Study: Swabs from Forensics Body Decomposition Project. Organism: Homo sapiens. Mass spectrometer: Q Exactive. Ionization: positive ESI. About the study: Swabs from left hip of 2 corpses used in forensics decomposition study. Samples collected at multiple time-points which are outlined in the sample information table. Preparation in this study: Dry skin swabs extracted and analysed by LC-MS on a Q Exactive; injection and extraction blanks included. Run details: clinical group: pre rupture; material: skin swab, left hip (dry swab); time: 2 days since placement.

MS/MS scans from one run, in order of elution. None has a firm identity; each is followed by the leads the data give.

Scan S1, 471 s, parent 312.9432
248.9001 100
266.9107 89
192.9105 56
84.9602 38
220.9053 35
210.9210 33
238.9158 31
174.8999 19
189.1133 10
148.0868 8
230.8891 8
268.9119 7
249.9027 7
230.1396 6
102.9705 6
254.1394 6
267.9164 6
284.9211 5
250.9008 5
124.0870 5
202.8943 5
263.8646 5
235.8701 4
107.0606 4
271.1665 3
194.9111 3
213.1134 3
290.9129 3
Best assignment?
Likely inorganic or metal-containing ion.

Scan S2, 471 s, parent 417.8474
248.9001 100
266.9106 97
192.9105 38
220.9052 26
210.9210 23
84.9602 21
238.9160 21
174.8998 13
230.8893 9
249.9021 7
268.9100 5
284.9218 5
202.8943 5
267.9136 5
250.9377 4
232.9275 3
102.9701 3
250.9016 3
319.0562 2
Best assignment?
Likely inorganic or metal-containing ion.

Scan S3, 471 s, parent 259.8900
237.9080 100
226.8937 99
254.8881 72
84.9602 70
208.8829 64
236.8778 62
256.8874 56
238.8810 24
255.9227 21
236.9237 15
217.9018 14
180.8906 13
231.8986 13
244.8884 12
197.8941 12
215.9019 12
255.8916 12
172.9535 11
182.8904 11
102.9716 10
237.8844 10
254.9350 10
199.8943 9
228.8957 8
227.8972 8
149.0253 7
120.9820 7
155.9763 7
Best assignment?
Likely inorganic or metal-containing ion.

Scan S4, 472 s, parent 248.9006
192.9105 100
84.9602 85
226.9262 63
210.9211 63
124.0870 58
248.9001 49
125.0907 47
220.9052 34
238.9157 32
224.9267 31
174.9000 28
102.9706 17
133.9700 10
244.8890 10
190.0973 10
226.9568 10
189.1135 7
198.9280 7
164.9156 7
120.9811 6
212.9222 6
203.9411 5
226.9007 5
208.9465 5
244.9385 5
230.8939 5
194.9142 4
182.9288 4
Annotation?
Likely inorganic or metal-containing ion.

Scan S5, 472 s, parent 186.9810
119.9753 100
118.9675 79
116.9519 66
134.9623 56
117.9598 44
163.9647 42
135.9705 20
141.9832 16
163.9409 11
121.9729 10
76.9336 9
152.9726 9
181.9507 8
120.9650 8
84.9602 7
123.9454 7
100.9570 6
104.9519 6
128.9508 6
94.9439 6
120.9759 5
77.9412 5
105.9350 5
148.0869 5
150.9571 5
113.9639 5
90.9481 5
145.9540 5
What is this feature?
Likely inorganic or metal-containing ion.

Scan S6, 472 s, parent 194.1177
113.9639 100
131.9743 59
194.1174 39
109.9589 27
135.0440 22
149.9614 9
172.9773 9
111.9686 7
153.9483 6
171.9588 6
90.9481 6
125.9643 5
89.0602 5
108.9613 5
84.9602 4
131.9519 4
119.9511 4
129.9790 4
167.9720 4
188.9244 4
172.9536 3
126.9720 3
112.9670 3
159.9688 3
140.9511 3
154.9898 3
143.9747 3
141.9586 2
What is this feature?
Best ion formula, uncertain: C11H16NO2+. Some main peaks are unassigned, so the spectrum may be mixed.

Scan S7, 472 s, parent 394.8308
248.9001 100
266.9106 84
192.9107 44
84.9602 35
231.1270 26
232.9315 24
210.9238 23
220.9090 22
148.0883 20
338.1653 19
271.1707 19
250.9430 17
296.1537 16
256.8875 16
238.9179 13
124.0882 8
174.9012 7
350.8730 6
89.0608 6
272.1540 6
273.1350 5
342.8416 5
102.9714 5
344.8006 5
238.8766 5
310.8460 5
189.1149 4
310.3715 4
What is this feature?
Likely inorganic or metal-containing ion.

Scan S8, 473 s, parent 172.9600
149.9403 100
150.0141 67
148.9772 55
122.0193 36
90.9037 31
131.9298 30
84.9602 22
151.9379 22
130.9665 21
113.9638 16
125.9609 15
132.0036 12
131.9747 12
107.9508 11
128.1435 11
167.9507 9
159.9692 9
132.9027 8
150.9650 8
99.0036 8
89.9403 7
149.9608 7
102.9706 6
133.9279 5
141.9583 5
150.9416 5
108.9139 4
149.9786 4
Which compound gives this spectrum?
Likely inorganic or metal-containing ion.

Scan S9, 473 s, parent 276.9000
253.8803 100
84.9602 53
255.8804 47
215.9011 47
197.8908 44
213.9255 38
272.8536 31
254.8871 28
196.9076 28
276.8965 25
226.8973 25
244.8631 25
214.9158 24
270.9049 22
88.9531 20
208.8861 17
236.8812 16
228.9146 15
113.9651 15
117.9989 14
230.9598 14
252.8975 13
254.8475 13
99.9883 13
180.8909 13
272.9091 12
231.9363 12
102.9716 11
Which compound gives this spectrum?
Likely inorganic or metal-containing ion.

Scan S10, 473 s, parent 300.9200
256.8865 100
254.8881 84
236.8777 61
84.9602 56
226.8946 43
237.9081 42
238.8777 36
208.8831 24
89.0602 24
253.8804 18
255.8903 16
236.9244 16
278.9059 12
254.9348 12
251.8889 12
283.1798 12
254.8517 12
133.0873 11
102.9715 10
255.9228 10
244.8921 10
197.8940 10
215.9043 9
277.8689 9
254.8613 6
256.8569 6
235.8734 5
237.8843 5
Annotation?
Likely inorganic or metal-containing ion.

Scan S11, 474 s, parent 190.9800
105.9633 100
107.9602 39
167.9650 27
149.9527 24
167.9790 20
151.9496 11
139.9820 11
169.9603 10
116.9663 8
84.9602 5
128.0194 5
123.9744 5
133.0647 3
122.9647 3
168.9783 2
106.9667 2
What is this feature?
Likely inorganic or metal-containing ion.

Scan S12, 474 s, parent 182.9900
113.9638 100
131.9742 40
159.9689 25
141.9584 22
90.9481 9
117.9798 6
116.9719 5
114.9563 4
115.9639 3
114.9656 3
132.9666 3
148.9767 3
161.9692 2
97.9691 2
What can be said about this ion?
Likely inorganic or metal-containing ion.

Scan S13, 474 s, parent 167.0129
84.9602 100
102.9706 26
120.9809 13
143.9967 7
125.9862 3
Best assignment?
Likely inorganic or metal-containing ion.

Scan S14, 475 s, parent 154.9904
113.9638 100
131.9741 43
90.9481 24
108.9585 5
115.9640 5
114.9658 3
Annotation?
Likely inorganic or metal-containing ion.

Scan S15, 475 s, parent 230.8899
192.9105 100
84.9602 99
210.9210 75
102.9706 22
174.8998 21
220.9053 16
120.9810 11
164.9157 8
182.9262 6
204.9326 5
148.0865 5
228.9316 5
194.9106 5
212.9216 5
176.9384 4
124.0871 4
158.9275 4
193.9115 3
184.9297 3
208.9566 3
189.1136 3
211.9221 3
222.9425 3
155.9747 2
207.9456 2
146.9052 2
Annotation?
Likely inorganic or metal-containing ion.

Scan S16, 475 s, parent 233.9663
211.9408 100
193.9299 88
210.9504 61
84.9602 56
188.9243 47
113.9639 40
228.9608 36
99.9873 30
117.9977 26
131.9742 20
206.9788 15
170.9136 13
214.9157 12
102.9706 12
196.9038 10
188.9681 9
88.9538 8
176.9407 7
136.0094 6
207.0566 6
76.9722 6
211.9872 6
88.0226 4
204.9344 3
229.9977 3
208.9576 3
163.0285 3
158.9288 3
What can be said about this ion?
Likely inorganic or metal-containing ion.

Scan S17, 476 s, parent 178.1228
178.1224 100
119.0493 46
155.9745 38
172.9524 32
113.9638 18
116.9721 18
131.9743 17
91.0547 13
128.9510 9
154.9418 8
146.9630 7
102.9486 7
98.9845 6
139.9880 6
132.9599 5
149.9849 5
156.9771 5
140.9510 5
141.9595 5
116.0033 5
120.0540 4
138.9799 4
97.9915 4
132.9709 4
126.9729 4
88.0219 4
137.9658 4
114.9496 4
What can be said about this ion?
Best ion formula, uncertain: C11H16NO+.

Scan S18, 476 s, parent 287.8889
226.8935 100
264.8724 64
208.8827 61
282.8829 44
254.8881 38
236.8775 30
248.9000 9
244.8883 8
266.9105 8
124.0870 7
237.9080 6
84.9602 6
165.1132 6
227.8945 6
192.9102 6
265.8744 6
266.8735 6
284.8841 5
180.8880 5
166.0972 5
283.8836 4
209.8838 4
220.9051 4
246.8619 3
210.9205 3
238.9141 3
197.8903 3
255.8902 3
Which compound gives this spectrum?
Likely inorganic or metal-containing ion.

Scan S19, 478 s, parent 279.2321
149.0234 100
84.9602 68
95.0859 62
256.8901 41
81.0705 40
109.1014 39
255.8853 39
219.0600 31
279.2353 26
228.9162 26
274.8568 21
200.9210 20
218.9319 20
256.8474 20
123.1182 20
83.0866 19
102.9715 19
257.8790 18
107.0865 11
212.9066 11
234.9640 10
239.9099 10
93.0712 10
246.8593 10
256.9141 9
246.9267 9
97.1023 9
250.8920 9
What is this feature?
Best ion formula, uncertain: C18H31O2+. Some main peaks are unassigned, so the spectrum may be mixed.
